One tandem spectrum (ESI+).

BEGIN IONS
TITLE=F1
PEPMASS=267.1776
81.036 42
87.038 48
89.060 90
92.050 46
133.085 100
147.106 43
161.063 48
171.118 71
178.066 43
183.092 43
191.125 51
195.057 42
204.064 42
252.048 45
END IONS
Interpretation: Formula: undetermined. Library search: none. tR 2.2 min.
